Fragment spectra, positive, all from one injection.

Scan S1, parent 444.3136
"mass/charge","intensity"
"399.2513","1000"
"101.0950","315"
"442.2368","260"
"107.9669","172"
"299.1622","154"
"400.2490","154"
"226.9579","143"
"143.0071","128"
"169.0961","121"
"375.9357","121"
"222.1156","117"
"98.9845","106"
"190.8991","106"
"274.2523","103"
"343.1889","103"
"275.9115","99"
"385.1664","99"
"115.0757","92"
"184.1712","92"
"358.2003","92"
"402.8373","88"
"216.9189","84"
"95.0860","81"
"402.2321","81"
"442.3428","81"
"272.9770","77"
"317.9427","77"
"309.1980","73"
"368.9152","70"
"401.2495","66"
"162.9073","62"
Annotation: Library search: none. Formula: undetermined. Fragments with one fitting formula: 115.0757 C6H11O2+, 95.0860 C7H11+. Eluted at 568 s.

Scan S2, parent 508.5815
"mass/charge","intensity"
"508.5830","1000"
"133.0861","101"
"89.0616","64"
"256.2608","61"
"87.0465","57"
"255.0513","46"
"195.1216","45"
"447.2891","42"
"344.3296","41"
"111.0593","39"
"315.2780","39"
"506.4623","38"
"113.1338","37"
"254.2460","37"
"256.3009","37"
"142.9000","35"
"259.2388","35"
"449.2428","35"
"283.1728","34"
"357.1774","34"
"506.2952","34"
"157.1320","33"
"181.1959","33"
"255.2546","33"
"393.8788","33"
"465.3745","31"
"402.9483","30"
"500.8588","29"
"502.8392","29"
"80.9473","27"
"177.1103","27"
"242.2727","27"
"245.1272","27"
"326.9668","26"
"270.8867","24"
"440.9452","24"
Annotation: Tentative composition C35H74N+. Eluted at 615 s.

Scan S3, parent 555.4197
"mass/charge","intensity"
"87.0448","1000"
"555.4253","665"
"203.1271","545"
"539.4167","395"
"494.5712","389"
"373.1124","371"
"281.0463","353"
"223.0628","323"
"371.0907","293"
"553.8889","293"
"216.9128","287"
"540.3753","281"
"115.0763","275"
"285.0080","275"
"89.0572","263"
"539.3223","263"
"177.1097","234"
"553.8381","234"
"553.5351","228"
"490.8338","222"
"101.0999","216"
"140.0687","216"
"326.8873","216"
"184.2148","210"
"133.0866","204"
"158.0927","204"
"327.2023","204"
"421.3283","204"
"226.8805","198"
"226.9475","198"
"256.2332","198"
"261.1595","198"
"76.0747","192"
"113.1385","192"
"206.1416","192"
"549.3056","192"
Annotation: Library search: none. Formula: undetermined. Fragments with one fitting formula: 133.0866 C6H13O3+, 87.0448 C4H7O2+, 76.0747 C3H10NO+. Often a marker: 133.0866 (polyethylene glycol unit); isomers are possible. Eluted at 602 s.

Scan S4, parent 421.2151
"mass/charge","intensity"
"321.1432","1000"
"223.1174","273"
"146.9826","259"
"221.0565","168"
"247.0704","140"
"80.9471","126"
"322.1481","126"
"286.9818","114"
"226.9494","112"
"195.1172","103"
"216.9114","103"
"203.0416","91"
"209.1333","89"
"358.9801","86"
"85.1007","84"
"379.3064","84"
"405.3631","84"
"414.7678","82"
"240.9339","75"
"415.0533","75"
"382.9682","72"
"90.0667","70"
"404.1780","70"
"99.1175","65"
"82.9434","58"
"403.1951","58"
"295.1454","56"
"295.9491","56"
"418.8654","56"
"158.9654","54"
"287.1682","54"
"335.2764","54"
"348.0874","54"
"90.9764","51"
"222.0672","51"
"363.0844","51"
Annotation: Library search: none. Formula: undetermined. Fragments with one fitting formula: 99.1175 C7H15+, 85.1007 C6H13+. Eluted at 611 s.

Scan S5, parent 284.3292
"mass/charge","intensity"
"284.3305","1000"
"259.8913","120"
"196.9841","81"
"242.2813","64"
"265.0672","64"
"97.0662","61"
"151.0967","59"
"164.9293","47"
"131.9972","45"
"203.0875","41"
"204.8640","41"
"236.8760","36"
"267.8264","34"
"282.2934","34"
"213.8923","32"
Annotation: Tentative composition C19H42N+. This scan alone may not settle the call. Eluted at 550 s.

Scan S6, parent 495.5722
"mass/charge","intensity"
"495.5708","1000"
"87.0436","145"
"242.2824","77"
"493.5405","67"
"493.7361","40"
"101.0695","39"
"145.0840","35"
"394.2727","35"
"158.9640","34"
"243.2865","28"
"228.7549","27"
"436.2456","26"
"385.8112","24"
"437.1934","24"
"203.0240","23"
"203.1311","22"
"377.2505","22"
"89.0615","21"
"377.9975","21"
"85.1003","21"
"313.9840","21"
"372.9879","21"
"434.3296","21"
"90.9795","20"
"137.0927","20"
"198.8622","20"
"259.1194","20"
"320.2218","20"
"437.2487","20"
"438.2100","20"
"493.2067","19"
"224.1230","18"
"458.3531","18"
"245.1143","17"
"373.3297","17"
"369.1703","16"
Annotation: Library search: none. Formula: undetermined. Fragments with one fitting formula: 87.0436 C4H7O2+, 85.1003 C6H13+. Eluted at 603 s.

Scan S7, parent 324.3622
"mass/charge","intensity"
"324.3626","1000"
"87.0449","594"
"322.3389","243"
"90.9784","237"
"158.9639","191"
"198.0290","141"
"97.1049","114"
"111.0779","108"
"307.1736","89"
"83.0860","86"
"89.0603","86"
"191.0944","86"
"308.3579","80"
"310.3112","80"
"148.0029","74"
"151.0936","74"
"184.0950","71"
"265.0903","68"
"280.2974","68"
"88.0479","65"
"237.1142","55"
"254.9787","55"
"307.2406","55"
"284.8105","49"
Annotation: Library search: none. Formula: undetermined. Fragments with one fitting formula: 89.0603 C4H9O2+, 87.0449 C4H7O2+, 83.0860 C6H11+. Eluted at 596 s.

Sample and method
Instrument: maXis
Study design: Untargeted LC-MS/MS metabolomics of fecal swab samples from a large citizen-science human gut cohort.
Run details: run type: blank
Dataset: AmericanGut3K dataset
